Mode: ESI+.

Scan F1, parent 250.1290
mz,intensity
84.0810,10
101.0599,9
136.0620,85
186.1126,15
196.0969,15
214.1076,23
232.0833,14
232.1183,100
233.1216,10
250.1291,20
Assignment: C10H20NO6+; most likely C10H19NO6 as [M+H]+. No structure assigned. Likely class: Carboxylic acids and derivatives. tR 0.3 min.
Ranked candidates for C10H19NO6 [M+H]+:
CC(C)C(NCC(=O)C(O)C(O)CO)C(=O)O 0.20
CC(C)C(NCC1(O)OCC(O)C1O)C(=O)O (in silico) 0.06
other 0.74
Fragment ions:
250.1291 = C10H20NO6+ precursor
232.1183 = C10H18NO5+ (H2O lost)
214.1076 = C10H16NO4+ (2 H2O lost)
196.0969 = C10H14NO3+ (3 H2O lost)
186.1126 = C9H16NO3+ (CH2O2 + H2O lost)
101.0599 = C5H9O2+ (C5H11NO4 lost)
84.0810 = C5H10N+ (C5H10O6 lost)

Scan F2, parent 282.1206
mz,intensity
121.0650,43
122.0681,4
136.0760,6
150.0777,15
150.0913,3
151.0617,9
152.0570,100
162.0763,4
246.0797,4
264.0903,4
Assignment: Neutral losses: C5H8O4 to 150.0777. Low-mass fragments fit 151.0617 C6H7N4O+, 150.0777 C6H8N5+, 136.0760 C8H10NO+, 121.0650 C8H9O+. Candidate ion formulas, none certain: C11H16N5O4+ 0.27. tR 0.3 min.

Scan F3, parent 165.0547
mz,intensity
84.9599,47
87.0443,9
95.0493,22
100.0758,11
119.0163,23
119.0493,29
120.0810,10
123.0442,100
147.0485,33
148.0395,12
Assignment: Neutral losses: C2H2O to 123.0442, CH2O2 to 119.0493. Low-mass fragments fit 123.0442 C7H7O2+, 100.0758 C5H10NO+, 95.0493 C6H7O+, 87.0443 C4H7O2+. tR 0.4 min.

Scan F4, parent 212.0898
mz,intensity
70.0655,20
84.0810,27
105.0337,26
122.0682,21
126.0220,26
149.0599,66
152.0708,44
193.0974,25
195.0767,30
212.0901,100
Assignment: Ion formula C8H15NNaO4+; adduct and structure open. Another ion of the same compound would help confirm this. tR 0.4 min.

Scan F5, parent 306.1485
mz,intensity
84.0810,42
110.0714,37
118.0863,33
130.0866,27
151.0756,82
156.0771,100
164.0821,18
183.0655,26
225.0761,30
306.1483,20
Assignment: Candidate ion formulas, none certain: C12H24N3O4S+ 0.69. If right, neutral C12H23N3O4S, [M+H]+. Assuming C12H24N3O4S+: fragments: 183.0655 C9H11O4+, 164.0821 C8H10N3O+, 156.0771 C6H10N3O2+, 151.0756 C9H11O2+, 130.0866 C6H12NO2+, 118.0863 C5H12NO2+, 110.0714 C5H8N3+, 84.0810 C5H10N+. tR 0.4 min.

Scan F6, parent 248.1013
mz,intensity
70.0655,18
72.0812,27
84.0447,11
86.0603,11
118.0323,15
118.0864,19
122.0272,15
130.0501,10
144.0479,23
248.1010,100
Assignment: C10H15N3NaO3+; most likely C10H15N3O3 as [M+Na]+. No structure assigned. Another ion of the same compound would help confirm this. tR 0.5 min.
Fragment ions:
248.1010 = C10H15N3NaO3+ precursor
130.0501 = C5H8NO3+ (C5H7N2Na lost)
118.0864 = C5H12NO2+ (C5H3N2NaO lost)
86.0603 = C4H8NO+ (C6H7N2NaO2 lost)
84.0447 = C4H6NO+ (C6H9N2NaO2 lost)
72.0812 = C4H10N+ (C6H5N2NaO3 lost)
70.0655 = C4H8N+ (C6H7N2NaO3 lost)

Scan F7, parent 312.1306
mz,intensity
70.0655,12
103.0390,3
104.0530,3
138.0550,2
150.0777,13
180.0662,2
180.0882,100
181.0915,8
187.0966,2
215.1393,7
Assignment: [M+H]+ of C12H17N5O5; probably N2,N2-Dimethylguanosine, CN(C)c1nc2c(ncn2C2OC(CO)C(O)C2O)c(=O)[nH]1 or a near isomer. tR 0.6 min.
Ranked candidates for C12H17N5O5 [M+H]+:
N2,N2-Dimethylguanosine, CN(C)c1nc2c(ncn2C2OC(CO)C(O)C2O)c(=O)[nH]1 0.36
other 0.64
Fragment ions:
180.0882 = C7H10N5O+ (C5H8O4 lost)
150.0777 = C6H8N5+ (C6H10O5 lost)
70.0655 = C4H8N+

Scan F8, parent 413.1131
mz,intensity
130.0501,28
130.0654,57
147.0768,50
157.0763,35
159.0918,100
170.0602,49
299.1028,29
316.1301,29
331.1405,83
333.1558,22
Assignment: C16H21N4O7S+; most likely C16H20N4O7S as [M+H]+. No structure assigned. tR 0.7 min.
Ranked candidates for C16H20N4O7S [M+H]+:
NC(=O)CCC(NC(=O)C(Cc1c[nH]c2ccccc12)NS(=O)(=O)O)C(=O)O (in silico) 0.15
NC(=O)CCC(NC(=O)C(N)Cc1cn(S(=O)(=O)O)c2ccccc12)C(=O)O (in silico) 0.03
other 0.82
Fragment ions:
333.1558 = C16H21N4O4+ (SO3 lost)
331.1405 = C16H19N4O4+ (H2O3S lost)
316.1301 = C16H18N3O4+ (H3NO3S lost)
159.0918 = C10H11N2+
157.0763 = C10H9N2+
147.0768 = C5H11N2O3+
130.0654 = C9H8N+
130.0501 = C5H8NO3+

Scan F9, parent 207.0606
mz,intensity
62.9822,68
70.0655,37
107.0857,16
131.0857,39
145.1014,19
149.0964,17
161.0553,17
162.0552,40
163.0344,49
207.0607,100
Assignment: Neutral losses: CH2O2 to 161.0553. Low-mass fragments fit 131.0857 C10H11+, 107.0857 C8H11+. tR 0.9 min.

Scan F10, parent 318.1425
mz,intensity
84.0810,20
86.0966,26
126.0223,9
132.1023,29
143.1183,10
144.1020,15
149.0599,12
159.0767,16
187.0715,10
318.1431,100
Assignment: Ion formula probably C14H21N3NaO4+. Another ion of the same compound would help confirm this. tR 1.1 min.
Fragment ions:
318.1431 = C14H21N3NaO4+ precursor
187.0715 = C7H11N2O4+ (C7H10NNa lost)
159.0767 = C6H11N2O3+ (C8H10NNaO lost)
149.0599 = C9H9O2+ (C5H12N3NaO2 lost)
144.1020 = C7H14NO2+ (C7H7N2NaO2 lost)
143.1183 = C7H15N2O+ (C7H6NNaO3 lost)
132.1023 = C6H14NO2+ (C8H7N2NaO2 lost)
86.0966 = C5H12N+
84.0810 = C5H10N+

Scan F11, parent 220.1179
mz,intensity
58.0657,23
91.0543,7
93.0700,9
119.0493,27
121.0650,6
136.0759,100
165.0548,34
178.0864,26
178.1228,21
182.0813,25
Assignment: Ion formula probably C9H18NO5+. tR 1.3 min.
Fragment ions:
136.0759 = C8H10NO+ (CH8O4 lost)
121.0650 = C8H9O+ (CH9NO4 lost)
119.0493 = C8H7O+ (CH11NO4 lost)
93.0700 = C7H9+ (C2H9NO5 lost)
91.0543 = C7H7+ (C2H11NO5 lost)
58.0657 = C3H8N+ (C6H10O5 lost)

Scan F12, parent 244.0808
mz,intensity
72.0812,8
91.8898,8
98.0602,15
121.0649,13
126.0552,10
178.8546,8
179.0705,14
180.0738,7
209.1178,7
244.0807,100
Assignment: Ion formula C9H11N5NaO2+; adduct and structure open. Another ion of the same compound would help confirm this. tR 1.5 min.

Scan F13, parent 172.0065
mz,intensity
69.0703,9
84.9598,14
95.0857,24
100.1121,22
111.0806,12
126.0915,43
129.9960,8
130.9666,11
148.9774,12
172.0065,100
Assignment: Neutral losses: C2H2O to 129.9960. tR 1.6 min.

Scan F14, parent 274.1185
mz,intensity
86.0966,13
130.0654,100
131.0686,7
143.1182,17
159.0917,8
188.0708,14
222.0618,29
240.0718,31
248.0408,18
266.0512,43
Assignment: Low-mass fragments fit 159.0917 C10H11N2+, 143.1182 C7H15N2O+, 130.0654 C9H8N+, 86.0966 C5H12N+. Often a marker: 130.0654 (indole methylene); isomers are possible. tR 1.9 min.

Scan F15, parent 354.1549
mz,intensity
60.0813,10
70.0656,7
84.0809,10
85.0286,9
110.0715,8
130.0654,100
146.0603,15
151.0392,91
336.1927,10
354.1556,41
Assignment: Ion formula probably C17H24NO7+. tR 2.0 min.
Fragment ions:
354.1556 = C17H24NO7+ precursor
151.0392 = C8H7O3+
146.0603 = C9H8NO+
130.0654 = C9H8N+
85.0286 = C4H5O2+
84.0809 = C5H10N+
70.0656 = C4H8N+
60.0813 = C3H10N+

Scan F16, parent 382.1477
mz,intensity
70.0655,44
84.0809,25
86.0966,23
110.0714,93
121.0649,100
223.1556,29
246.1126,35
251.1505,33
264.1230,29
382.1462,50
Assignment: Ion formula probably C16H25NNaO8+. Another ion of the same compound would help confirm this. tR 2.0 min.
Fragment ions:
382.1462 = C16H25NNaO8+ precursor
264.1230 = C14H18NO4+ (C2H7NaO4 lost)
246.1126 = C14H16NO3+ (C2H9NaO5 lost)
121.0649 = C8H9O+
86.0966 = C5H12N+
84.0809 = C5H10N+
70.0655 = C4H8N+

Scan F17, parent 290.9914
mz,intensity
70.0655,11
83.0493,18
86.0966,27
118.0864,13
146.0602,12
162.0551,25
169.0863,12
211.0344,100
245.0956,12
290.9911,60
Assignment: Neutral losses: SO3 to 211.0344. Low-mass fragments fit 86.0966 C5H12N+, 83.0493 C5H7O+, 70.0655 C4H8N+. Often a marker: 86.0966 (leucine or isoleucine immonium); isomers are possible. tR 2.0 min.

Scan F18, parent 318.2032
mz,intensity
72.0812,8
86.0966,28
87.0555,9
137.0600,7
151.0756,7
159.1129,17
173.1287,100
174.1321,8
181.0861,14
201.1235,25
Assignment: [M+H]+ of C14H27N3O5; a weak lead is Ser-Val-Leu, CC(C)CC(NC(=O)C(NC(=O)C(N)CO)C(C)C)C(=O)O or something close to it. Likely class: Carboxylic acids and derivatives. tR 2.0 min.
Ranked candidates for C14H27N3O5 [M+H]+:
Ser-Val-Ile, CCC(C)C(NC(=O)C(NC(=O)C(N)CO)C(C)C)C(=O)O 0.20
Ser-Val-Leu, CC(C)CC(NC(=O)C(NC(=O)C(N)CO)C(C)C)C(=O)O 0.15
Ser-Leu-Val, CC(C)CC(NC(=O)C(N)CO)C(=O)NC(C(=O)O)C(C)C 0.07
other 0.58
Fragment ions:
201.1235 = C9H17N2O3+ (C5H11NO2 lost)
173.1287 = C8H17N2O2+ (C6H11NO3 lost)
159.1129 = C7H15N2O2+ (C7H13NO3 lost)
151.0756 = C9H11O2+ (C5H17N3O3 lost)
137.0600 = C8H9O2+ (C6H19N3O3 lost)
87.0555 = C3H7N2O+
86.0966 = C5H12N+
72.0812 = C4H10N+

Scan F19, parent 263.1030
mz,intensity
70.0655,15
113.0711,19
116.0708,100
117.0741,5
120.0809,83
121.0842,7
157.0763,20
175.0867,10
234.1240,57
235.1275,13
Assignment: C13H15N2O4+; most likely C13H14N2O4 as [M+H]+. No structure assigned. tR 2.1 min.
Fragment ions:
175.0867 = C10H11N2O+ (C3H4O3 lost)
157.0763 = C10H9N2+ (C3H6O4 lost)
120.0809 = C8H10N+ (C5H5NO4 lost)
116.0708 = C5H10NO2+ (C8H5NO2 lost)
113.0711 = C5H9N2O+ (C8H6O3 lost)
70.0655 = C4H8N+ (C9H7NO4 lost)

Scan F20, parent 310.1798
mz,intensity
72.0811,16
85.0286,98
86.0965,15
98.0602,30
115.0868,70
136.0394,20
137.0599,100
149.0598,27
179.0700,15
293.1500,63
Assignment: Candidate ion formulas, none certain: C12H28N3O4S+ 0.81. If right, neutral C12H27N3O4S, [M+H]+. Assuming C12H28N3O4S+: main product ions: 149.0598 C9H9O2+, 137.0599 C8H9O2+, 136.0394 C7H6NO2+, 115.0868 C5H11N2O+, 98.0602 C5H8NO+, 86.0965 C5H12N+, 85.0286 C4H5O2+, 72.0811 C4H10N+. tR 2.1 min.

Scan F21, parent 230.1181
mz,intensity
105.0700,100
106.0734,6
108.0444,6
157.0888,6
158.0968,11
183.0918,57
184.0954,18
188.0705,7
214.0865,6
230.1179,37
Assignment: Low-mass fragments fit 158.0968 C11H12N+, 108.0444 C6H6NO+, 105.0700 C8H9+. tR 2.2 min.

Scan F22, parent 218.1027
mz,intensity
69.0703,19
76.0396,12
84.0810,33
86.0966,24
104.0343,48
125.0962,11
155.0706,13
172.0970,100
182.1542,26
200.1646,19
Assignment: C9H16NO5+; most likely C9H15NO5 as [M+H]+. No structure assigned. Likely class: Carboxylic acids and derivatives. A better scan would help confirm this. tR 2.2 min.
Ranked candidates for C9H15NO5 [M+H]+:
2-[(2-carboxyacetyl)amino]-3-methylpentanoic acid, CCC(C)C(NC(=O)CC(=O)O)C(=O)O (in silico) 0.16
other 0.84
Fragment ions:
172.0970 = C8H14NO3+ (CH2O2 lost)
155.0706 = C8H11O3+ (CH5NO2 lost)
125.0962 = C8H13O+ (CH3NO4 lost)
104.0343 = C3H6NO3+ (C6H10O2 lost)
86.0966 = C5H12N+ (C4H4O5 lost)
84.0810 = C5H10N+ (C4H6O5 lost)
76.0396 = C2H6NO2+ (C7H10O3 lost)
69.0703 = C5H9+ (C4H7NO5 lost)

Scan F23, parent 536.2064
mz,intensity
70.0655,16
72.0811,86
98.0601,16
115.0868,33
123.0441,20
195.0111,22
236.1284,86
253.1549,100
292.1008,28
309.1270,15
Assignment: C25H34N3O8S+; most likely C25H33N3O8S as [M+H]+. No structure assigned. A better scan would help confirm this. tR 2.2 min.
Fragment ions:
292.1008 = C15H18NO3S+
253.1549 = C13H21N2O3+
236.1284 = C13H18NO3+
195.0111 = C9H7O3S+
123.0441 = C7H7O2+
115.0868 = C5H11N2O+
98.0601 = C5H8NO+
72.0811 = C4H10N+
70.0655 = C4H8N+

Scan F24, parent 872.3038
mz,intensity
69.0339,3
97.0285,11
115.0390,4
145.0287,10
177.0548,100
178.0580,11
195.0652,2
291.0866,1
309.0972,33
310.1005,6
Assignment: C35H54NO24+; most likely C35H50O24 as [M+NH4]+. No structure assigned. Likely class: Cinnamic acids and derivatives. tR 2.2 min.
Fragment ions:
309.0972 = C15H17O7+
177.0548 = C10H9O3+
145.0287 = C9H5O2+
115.0390 = C5H7O3+
97.0285 = C5H5O2+

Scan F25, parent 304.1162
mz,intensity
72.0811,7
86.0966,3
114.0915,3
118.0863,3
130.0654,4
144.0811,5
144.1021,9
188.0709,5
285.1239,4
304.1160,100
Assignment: Ion formula probably C14H19NNaO5+. tR 2.3 min.
Fragment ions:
304.1160 = C14H19NNaO5+ precursor
188.0709 = C11H10NO2+ (C3H9NaO3 lost)
144.1021 = C7H14NO2+ (C7H5NaO3 lost)
144.0811 = C10H10N+ (C4H9NaO5 lost)
130.0654 = C9H8N+ (C5H11NaO5 lost)
118.0863 = C5H12NO2+ (C9H7NaO3 lost)
114.0915 = C6H12NO+ (C8H7NaO4 lost)
86.0966 = C5H12N+
72.0811 = C4H10N+

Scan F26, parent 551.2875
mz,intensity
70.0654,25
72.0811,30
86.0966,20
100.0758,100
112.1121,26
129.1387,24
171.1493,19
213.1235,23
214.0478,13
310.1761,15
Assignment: Low-mass fragments fit 171.1493 C9H19N2O+, 129.1387 C7H17N2+, 112.1121 C7H14N+, 100.0758 C5H10NO+, 86.0966 C5H12N+, 72.0811 C4H10N+, 70.0654 C4H8N+. Often a marker: 86.0966 (leucine or isoleucine immonium), 70.0654 (proline immonium); isomers are possible. Candidate ion formulas, none certain: C30H39N4O6+ 0.23. tR 2.3 min.

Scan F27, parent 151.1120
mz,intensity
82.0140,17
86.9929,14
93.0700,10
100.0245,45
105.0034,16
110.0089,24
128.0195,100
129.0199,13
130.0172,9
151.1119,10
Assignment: Ion formula C10H15O+; adduct and structure open. May be an in-source fragment. Some main peaks are unassigned, so the spectrum may be mixed. tR 2.4 min.

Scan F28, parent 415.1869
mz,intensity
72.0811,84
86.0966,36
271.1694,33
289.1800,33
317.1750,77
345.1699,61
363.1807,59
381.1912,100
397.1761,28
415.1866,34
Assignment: Neutral losses: H2O to 397.1761. Low-mass fragments fit 86.0966 C5H12N+, 72.0811 C4H10N+. Often a marker: 86.0966 (leucine or isoleucine immonium); isomers are possible. tR 2.4 min.

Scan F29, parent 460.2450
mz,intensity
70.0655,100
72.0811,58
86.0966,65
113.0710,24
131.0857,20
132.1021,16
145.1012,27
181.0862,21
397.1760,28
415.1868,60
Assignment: Neutral losses: C2H7N to 415.1868. Candidate ion formulas, none certain: C24H34N3O6+ 0.71. If right, neutral C24H33N3O6, [M+H]+. Assuming C24H34N3O6+: fragment formulas: 415.1868 C22H27N2O6+, 397.1760 C22H25N2O5+, 181.0862 C10H13O3+, 145.1012 C11H13+, 132.1021 C6H14NO2+, 131.0857 C10H11+, 113.0710 C5H9N2O+, 86.0966 C5H12N+, 72.0811 C4H10N+, 70.0655 C4H8N+. tR 2.4 min.

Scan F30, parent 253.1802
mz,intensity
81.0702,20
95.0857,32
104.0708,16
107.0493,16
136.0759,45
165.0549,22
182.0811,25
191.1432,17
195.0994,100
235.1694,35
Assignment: Ion formula C15H25O3+; adduct and structure open. Some main peaks are unassigned, so the spectrum may be mixed. tR 2.4 min.

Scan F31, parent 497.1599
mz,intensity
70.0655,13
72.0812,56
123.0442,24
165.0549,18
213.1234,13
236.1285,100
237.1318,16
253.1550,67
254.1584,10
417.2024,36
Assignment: Neutral losses: SO3 to 417.2024. Low-mass fragments fit 123.0442 C7H7O2+, 72.0812 C4H10N+, 70.0655 C4H8N+. Candidate ion formulas, none certain: C22H29N2O9S+ 0.28. tR 2.4 min.

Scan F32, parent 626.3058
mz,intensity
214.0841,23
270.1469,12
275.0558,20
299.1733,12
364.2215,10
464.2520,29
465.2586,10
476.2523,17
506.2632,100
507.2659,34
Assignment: Neutral losses: C6H10O5 to 464.2520. tR 2.5 min.

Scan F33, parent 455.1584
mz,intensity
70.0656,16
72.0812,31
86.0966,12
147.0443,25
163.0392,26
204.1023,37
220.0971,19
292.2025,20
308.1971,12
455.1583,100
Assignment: Low-mass fragments fit 86.0966 C5H12N+, 72.0812 C4H10N+, 70.0656 C4H8N+. Often a marker: 86.0966 (leucine or isoleucine immonium), 70.0656 (proline immonium); isomers are possible. tR 2.5 min.

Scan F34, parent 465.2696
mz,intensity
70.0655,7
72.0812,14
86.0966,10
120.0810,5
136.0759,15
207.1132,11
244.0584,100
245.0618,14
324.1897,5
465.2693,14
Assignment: C21H38N4NaO6+; most likely C21H38N4O6 as [M+Na]+. No structure assigned. A better scan would help confirm this. tR 2.6 min.
Fragment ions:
465.2693 = C21H38N4NaO6+ precursor
324.1897 = C14H27N3NaO4+ (C7H11NO2 lost)
207.1132 = C11H15N2O2+
136.0759 = C8H10NO+
120.0810 = C8H10N+
86.0966 = C5H12N+
72.0812 = C4H10N+
70.0655 = C4H8N+

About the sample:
Source: Mus musculus
MS platform: Q Exactive
This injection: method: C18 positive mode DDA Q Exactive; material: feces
Project: Maternal Infant Mouse Antibiotics
